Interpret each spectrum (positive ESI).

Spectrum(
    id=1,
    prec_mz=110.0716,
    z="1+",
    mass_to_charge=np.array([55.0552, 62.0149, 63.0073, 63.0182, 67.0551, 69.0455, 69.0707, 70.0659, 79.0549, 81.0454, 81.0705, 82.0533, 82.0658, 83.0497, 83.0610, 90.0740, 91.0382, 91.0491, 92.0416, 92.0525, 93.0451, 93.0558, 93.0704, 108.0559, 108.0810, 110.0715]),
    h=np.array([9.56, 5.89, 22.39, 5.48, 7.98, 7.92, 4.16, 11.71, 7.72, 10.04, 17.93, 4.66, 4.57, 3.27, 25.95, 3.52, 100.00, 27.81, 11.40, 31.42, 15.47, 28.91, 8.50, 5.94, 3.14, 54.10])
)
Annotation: Ion formula probably C5H8N3+. Possibly formed in the source. Some main peaks are unassigned, so the spectrum may be mixed. Elutes at 668 s. Energy setting: 30.

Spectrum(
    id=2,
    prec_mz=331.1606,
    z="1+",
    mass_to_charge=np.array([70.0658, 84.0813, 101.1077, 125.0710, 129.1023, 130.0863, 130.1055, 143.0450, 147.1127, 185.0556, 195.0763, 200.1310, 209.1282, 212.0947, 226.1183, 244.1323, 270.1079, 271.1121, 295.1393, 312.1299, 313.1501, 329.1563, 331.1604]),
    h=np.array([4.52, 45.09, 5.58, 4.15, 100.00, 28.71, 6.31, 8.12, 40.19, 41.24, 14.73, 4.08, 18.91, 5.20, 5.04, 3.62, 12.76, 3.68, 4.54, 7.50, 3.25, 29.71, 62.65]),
    ion=["C4H8N+", "C5H10N+", "C5H13N2+", "C6H9N2O+", "C6H13N2O+", "C6H12NO2+", "", "C5H7N2O3+ (loss of C8H16N2O3)", "C6H15N2O2+ (loss of C7H8N2O4)", "C7H9N2O4+ (loss of C6H14N2O2)", "C9H11N2O3+ (loss of C4H12N2O3)", "", "C11H17N2O2+ (loss of C2H6N2O4)", "", "C10H16N3O3+ (loss of C3H7NO3)", "", "C11H16N3O5+ (loss of C2H7NO)", "", "C13H19N4O4+ (loss of 2 H2O)", "", "", "", ""]
)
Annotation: Ion C13H23N4O6+, likely [M+H]+ of C13H22N4O6; structure open. Confidence 0.70. Elutes at 670 s. Energy setting: 30.

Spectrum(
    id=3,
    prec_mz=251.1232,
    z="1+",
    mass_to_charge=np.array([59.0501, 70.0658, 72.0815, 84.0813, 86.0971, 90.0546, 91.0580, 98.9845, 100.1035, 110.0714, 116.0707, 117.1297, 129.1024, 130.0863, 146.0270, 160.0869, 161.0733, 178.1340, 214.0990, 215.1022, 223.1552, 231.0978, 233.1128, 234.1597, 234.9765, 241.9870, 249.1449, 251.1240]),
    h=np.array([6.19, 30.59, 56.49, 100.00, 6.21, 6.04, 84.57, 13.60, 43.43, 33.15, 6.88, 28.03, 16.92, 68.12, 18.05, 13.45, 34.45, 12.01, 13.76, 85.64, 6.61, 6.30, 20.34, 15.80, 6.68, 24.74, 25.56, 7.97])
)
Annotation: Precursor loses H2O to 233.1128, 2 H2O to 215.1022. Fragments with one fitting formula: 116.0707 C5H10NO2+, 110.0714 C5H8N3+, 90.0546 C3H8NO2+, 86.0971 C5H12N+, 84.0813 C5H10N+, 72.0815 C4H10N+, 70.0658 C4H8N+, 59.0501 C3H7O+. No confident formula. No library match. Elutes at 672 s. Energy setting: 30.

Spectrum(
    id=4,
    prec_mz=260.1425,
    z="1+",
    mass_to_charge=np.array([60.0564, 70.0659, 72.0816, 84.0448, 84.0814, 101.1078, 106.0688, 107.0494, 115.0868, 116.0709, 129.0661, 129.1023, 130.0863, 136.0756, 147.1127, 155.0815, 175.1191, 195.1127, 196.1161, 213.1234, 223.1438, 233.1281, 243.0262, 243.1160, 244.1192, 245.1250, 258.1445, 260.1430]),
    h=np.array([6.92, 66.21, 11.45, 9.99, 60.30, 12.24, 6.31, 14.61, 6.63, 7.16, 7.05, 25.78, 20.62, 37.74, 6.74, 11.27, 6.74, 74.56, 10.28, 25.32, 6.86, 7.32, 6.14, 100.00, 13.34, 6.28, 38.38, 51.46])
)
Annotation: Precursor loses NH3 to 243.1160. Formula candidates: C11H22N3O2S+ (82% of fragment height). The first would be C11H21N3O2S as [M+H]+. Assuming C11H22N3O2S+: main product ions: 243.1160 C11H19N2O2S+, 195.1127 C10H15N2O2+, 155.0815 C7H11N2O2+, 147.1127 C6H15N2O2+, 136.0756 C8H10NO+, 130.0863 C6H12NO2+, 129.1023 C6H13N2O+, 129.0661 C5H9N2O2+, 116.0709 C5H10NO2+, 115.0868 C5H11N2O+, 107.0494 C7H7O+, 106.0688 C4H12NS+, 101.1078 C5H13N2+, 84.0814 C5H10N+, 84.0448 C4H6NO+, 72.0816 C4H10N+, 70.0659 C4H8N+. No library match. Elutes at 676 s. Energy setting: 30.

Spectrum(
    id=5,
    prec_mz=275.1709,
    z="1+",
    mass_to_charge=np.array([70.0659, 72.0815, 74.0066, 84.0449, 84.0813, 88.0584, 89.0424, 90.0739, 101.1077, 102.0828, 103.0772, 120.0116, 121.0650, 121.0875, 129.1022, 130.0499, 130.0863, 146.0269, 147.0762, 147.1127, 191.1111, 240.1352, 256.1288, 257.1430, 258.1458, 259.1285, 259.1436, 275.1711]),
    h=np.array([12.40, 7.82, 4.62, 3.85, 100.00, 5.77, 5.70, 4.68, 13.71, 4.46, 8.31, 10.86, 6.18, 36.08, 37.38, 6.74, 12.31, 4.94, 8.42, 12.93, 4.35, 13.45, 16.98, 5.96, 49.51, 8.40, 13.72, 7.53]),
    ion=["C4H8N+", "C4H10N+", "", "", "C5H10N+ (loss of C6H13N3O4)", "", "", "", "C5H13N2+ (loss of C6H10N2O4)", "", "", "", "C8H9O+ (loss of C3H14N4O3)", "", "C6H13N2O+ (loss of C5H10N2O3)", "C5H8NO3+ (loss of C6H15N3O)", "C6H12NO2+ (loss of C5H11N3O2)", "", "C5H11N2O3+ (loss of C6H12N2O)", "C6H15N2O2+ (loss of C5H8N2O2)", "", "C11H18N3O3+ (loss of H2O + NH3)", "", "", "C11H20N3O4+ (loss of NH3)", "", "", "precursor"]
)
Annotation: Ion C11H23N4O4+, likely [M+H]+ of C11H22N4O4; structure open. Likely class: Carboxylic acids and derivatives. Confidence 0.79. Elutes at 677 s. Energy setting: 30.
Chance of each structure for C11H22N4O4 [M+H]+: Lys-Gln, NCCCCC(N)C(=O)NC(CCC(N)=O)C(=O)O (0.14) | Gln-Lys, NCCCCC(NC(=O)C(N)CCC(N)=O)C(=O)O (0.12) | Lysyl-Gamma-glutamate, NCCCCC(N)C(=O)NC(=O)CCC(N)C(=O)O (0.06) | not listed (0.68)

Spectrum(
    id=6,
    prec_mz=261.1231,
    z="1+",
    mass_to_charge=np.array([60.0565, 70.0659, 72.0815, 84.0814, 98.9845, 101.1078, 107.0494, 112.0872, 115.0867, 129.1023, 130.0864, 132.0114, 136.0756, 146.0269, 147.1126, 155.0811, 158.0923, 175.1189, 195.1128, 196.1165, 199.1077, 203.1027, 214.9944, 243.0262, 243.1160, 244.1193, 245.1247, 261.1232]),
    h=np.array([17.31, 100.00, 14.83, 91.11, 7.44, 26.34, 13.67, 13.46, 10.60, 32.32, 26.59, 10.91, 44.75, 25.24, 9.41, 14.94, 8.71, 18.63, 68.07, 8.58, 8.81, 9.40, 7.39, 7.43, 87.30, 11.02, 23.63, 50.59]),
    ion=["", "C4H8N+ (loss of C10H9NO3)", "C4H10N+ (loss of C10H7NO3)", "C5H10N+ (loss of C9H7NO3)", "", "", "C7H7O+ (loss of C7H10N2O2)", "", "C5H11N2O+ (loss of C9H6O2)", "C6H13N2O+ (loss of C8H4O2)", "C6H12NO2+ (loss of C8H5NO)", "", "C8H10NO+ (loss of C6H7NO2)", "", "", "C7H11N2O2+ (loss of C7H6O)", "", "", "C10H15N2O2+ (loss of C4H2O)", "", "", "", "", "", "", "", "", "precursor"]
)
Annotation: [M+H]+ of C14H16N2O3; a weak lead is cyclo(tyrosyl-prolyl), O=C1NC(Cc2ccc(O)cc2)C(=O)N2CCCC12 or something close to it. Confidence 0.57. Elutes at 678 s. Energy setting: 30.
Chance of each structure for C14H16N2O3 [M+H]+: cyclo(tyrosyl-prolyl), O=C1NC(Cc2ccc(O)cc2)C(=O)N2CCCC12 (0.57) | not listed (0.43)

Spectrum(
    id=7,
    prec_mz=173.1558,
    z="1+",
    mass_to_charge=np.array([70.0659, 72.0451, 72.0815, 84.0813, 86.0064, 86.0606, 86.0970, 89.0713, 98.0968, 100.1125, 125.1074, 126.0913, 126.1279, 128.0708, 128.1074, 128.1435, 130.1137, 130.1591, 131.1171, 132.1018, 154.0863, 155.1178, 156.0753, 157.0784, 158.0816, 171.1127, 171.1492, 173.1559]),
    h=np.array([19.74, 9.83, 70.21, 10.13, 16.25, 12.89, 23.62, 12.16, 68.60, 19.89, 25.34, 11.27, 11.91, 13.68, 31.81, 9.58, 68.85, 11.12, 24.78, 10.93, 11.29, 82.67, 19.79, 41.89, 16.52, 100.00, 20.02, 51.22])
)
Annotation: No confident formula. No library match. Elutes at 678 s. Energy setting: 30.

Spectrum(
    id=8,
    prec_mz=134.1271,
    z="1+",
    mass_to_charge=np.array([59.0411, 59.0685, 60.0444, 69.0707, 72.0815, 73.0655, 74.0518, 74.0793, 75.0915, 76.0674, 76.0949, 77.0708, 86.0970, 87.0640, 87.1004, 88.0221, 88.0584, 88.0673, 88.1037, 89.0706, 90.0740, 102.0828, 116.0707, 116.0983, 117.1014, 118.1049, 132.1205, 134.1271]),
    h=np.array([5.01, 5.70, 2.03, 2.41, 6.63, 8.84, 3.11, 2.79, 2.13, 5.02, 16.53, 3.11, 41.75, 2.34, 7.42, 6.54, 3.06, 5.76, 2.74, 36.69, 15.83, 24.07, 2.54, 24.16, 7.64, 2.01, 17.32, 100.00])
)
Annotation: Precursor loses C2H7N to 89.0706. Fragments with one fitting formula: 89.0706 C3H9N2O+, 77.0708 C2H9N2O+, 75.0915 C3H11N2+. No confident formula. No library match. Elutes at 678 s. Energy setting: 30.

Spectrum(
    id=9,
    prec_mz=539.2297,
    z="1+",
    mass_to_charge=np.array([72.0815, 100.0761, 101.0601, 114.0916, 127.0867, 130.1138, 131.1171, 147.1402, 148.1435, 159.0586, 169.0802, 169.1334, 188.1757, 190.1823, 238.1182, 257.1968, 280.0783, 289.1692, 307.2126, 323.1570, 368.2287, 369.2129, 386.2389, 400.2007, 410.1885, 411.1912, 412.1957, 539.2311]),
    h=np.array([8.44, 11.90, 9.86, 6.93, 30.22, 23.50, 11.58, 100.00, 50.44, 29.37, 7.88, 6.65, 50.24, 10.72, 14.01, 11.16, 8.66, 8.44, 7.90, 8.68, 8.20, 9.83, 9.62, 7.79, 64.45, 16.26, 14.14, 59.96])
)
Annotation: Precursor loses C5H7NO3 to 410.1885. Fragments with one fitting formula: 114.0916 C6H12NO+, 101.0601 C5H9O2+, 100.0761 C5H10NO+, 72.0815 C4H10N+. No confident formula. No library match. Elutes at 679 s. Energy setting: 30.

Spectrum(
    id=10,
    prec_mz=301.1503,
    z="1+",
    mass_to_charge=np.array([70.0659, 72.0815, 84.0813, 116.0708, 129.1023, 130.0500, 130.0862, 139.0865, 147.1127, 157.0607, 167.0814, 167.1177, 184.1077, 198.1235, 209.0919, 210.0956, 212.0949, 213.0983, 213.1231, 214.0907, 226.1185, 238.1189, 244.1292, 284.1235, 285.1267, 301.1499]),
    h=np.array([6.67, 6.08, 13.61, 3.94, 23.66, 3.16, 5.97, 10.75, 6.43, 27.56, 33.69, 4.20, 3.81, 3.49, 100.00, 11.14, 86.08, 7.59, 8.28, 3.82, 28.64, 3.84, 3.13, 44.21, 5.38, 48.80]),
    ion=["C4H8N+", "C4H10N+", "C5H10N+", "", "C6H13N2O+ (loss of C6H8N2O4)", "", "C6H12NO2+ (loss of C6H9N3O3)", "C7H11N2O+ (loss of C5H10N2O4)", "C6H15N2O2+ (loss of C6H6N2O3)", "C6H9N2O3+ (loss of C6H12N2O2)", "C8H11N2O2+ (loss of C4H10N2O3)", "C9H15N2O+ (loss of C3H6N2O4)", "", "", "C10H13N2O3+ (loss of C2H8N2O2)", "", "", "", "C10H17N2O3+ (loss of C2H4N2O2)", "", "C10H16N3O3+ (loss of C2H5NO2)", "", "", "C12H18N3O5+ (loss of NH3)", "", "precursor"]
)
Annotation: Ion formula probably C12H21N4O5+. Confidence 0.82. Elutes at 679 s. Energy setting: 30.

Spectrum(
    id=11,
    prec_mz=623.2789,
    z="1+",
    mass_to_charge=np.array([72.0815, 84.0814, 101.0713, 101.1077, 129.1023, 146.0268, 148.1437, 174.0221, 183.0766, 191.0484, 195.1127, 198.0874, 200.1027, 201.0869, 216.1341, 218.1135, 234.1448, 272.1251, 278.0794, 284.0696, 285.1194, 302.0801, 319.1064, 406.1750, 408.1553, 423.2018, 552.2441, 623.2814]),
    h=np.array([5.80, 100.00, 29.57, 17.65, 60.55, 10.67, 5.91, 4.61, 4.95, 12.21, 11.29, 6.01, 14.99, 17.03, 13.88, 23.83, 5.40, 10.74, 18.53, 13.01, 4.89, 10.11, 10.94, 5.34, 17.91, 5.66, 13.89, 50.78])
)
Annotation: Fragments with one fitting formula: 101.1077 C5H13N2+, 101.0713 C4H9N2O+, 84.0814 C5H10N+, 72.0815 C4H10N+. No confident formula. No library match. Elutes at 681 s. Energy setting: 30.

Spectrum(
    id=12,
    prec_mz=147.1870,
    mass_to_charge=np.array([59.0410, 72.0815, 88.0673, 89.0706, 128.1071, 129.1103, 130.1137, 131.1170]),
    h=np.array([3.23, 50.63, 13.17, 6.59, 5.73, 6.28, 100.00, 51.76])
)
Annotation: No confident formula. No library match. The spectrum may be mixed. Elutes at 681 s. Energy setting: 30.

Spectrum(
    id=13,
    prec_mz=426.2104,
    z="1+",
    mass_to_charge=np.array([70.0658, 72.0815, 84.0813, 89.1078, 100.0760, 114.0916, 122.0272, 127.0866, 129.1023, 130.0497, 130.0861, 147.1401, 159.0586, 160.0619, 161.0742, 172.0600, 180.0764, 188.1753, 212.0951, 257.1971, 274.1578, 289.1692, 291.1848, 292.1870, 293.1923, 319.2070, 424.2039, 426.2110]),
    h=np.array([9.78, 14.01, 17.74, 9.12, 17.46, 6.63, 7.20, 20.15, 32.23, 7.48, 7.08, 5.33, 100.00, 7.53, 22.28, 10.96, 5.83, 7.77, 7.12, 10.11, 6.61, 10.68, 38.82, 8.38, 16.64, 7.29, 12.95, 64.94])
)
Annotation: Fragments with one fitting formula: 130.0497 C5H8NO3+, 114.0916 C6H12NO+, 100.0760 C5H10NO+, 89.1078 C4H13N2+, 84.0813 C5H10N+, 72.0815 C4H10N+, 70.0658 C4H8N+. No confident formula. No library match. Elutes at 684 s. Energy setting: 30.

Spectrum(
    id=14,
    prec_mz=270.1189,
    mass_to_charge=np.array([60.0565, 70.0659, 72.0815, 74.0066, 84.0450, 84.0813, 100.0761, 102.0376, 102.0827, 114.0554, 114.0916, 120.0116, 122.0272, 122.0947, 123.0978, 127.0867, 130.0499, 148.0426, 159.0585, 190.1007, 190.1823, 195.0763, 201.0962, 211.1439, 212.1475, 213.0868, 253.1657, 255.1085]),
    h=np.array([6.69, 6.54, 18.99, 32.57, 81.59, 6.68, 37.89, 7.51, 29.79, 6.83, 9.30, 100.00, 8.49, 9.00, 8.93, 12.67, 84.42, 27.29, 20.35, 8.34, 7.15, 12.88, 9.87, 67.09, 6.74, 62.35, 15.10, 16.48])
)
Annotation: Fragments with one fitting formula: 100.0761 C5H10NO+, 72.0815 C4H10N+, 70.0659 C4H8N+. No confident formula. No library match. Elutes at 686 s. Energy setting: 30.

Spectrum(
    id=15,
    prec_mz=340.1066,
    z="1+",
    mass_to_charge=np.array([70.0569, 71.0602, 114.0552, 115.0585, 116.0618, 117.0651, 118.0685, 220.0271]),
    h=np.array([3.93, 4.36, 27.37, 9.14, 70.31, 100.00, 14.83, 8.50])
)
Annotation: Fragments with one fitting formula: 114.0552 C5H8NO2+. No confident formula. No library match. Elutes at 691 s. Energy setting: 30.

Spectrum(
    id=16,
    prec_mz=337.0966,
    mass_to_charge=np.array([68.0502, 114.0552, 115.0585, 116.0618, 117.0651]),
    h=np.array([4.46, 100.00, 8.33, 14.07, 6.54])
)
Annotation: Fragments with one fitting formula: 114.0552 C5H8NO2+. No confident formula. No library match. Elutes at 692 s. Energy setting: 30.

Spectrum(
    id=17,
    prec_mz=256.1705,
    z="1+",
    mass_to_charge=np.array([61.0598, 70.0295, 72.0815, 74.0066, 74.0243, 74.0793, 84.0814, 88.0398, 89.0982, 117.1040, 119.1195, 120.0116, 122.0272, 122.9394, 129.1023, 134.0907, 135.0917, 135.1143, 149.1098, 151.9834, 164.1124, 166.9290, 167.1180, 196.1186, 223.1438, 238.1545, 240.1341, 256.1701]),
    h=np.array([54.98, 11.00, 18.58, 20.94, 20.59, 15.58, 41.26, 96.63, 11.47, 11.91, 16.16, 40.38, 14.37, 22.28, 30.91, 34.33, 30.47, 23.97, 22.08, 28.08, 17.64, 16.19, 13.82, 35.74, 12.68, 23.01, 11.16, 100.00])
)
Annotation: Fragments with one fitting formula: 84.0814 C5H10N+, 72.0815 C4H10N+, 70.0295 C3H4NO+. No confident formula. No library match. The spectrum may be mixed. Elutes at 694 s. Energy setting: 30.

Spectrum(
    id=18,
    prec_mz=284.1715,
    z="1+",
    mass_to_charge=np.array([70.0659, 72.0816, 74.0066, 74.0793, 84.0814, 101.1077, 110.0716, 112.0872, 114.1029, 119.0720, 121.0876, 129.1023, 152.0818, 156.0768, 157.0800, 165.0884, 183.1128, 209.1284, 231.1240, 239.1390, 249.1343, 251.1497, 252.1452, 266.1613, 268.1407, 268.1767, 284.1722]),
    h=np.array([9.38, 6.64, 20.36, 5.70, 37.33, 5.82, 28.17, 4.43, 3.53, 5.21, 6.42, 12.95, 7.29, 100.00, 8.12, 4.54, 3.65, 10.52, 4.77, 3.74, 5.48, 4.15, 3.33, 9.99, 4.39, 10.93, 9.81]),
    ion=["C4H8N+", "C4H10N+", "", "", "C5H10N+", "C5H13N2+ (loss of C7H9N3O3)", "C5H8N3+ (loss of C7H14N2O3)", "C5H10N3+ (loss of C7H12N2O3)", "", "", "", "C6H13N2O+ (loss of C6H9N3O2)", "C7H10N3O+ (loss of C5H12N2O2)", "C6H10N3O2+ (loss of C6H12N2O)", "", "", "", "C11H17N2O2+ (loss of CH5N3O)", "C12H15N4O+ (loss of 2 H2O + NH3)", "", "C12H17N4O2+ (loss of H2O + NH3)", "", "", "C12H20N5O2+ (loss of H2O)", "C11H18N5O3+ (loss of CH4)", "", "precursor"]
)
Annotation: Ion C12H22N5O3+, likely [M+H]+ of C12H21N5O3; structure open. Likely class: Carboxylic acids and derivatives. Confidence 0.75. Elutes at 694 s. Energy setting: 30.
Chance of each structure for C12H21N5O3 [M+H]+: lysylhistidine, NCCCCC(N)C(=O)NC(Cc1cnc[nH]1)C(=O)O (0.48) | not listed (0.52)

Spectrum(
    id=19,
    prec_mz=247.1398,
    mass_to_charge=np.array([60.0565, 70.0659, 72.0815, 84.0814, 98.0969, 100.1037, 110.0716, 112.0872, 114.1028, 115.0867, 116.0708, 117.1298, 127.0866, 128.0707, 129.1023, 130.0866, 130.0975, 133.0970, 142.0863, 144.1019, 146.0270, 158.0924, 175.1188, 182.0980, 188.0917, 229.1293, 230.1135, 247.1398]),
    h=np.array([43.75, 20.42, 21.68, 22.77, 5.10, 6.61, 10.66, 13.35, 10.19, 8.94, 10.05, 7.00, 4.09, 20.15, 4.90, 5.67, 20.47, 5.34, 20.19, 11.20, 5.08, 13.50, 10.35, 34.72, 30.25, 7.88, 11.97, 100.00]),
    ion=["", "C4H8N+ (loss of C5H11N3O4)", "C4H10N+ (loss of C5H9N3O4)", "C5H10N+ (loss of C4H9N3O4)", "C6H12N+ (loss of C3H7N3O4)", "", "C5H8N3+ (loss of C4H11NO4)", "C5H10N3+ (loss of C4H9NO4)", "C5H12N3+ (loss of C4H7NO4)", "C5H11N2O+ (loss of C4H8N2O3)", "C5H10NO2+ (loss of C4H9N3O2)", "", "C6H11N2O+ (loss of C3H8N2O3)", "C6H10NO2+ (loss of C3H9N3O2)", "C6H13N2O+ (loss of C3H6N2O3)", "C6H12NO2+ (loss of C3H7N3O2)", "C5H12N3O+ (loss of C4H7NO3)", "C5H13N2O2+ (loss of C4H6N2O2)", "C7H12NO2+ (loss of C2H7N3O2)", "C7H14NO2+ (loss of C2H5N3O2)", "", "C6H12N3O2+ (loss of C3H7NO2)", "C6H15N4O2+ (loss of C3H4O2)", "", "C8H14NO4+ (loss of CH5N3)", "C9H17N4O3+ (loss of H2O)", "C9H16N3O4+ (loss of NH3)", "precursor"]
)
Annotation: Ion C9H19N4O4+, likely [M+H]+ of C9H18N4O4; structure open. Likely class: Carboxylic acids and derivatives. Confidence 0.82. Elutes at 697 s. Energy setting: 30.

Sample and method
Source: Mus musculus gut microbiota
MS platform: Thermo Q Exactive Orbitrap
Run details: dose: 4 g/L; time: 24 h; method: HILIC positive mode; treatment: 13C-inulin; material: culture medium of fecal microbiota; chromatography: HILIC; SeQuant ZIC-HILIC (150 x 2.1mm, 5um)
Study: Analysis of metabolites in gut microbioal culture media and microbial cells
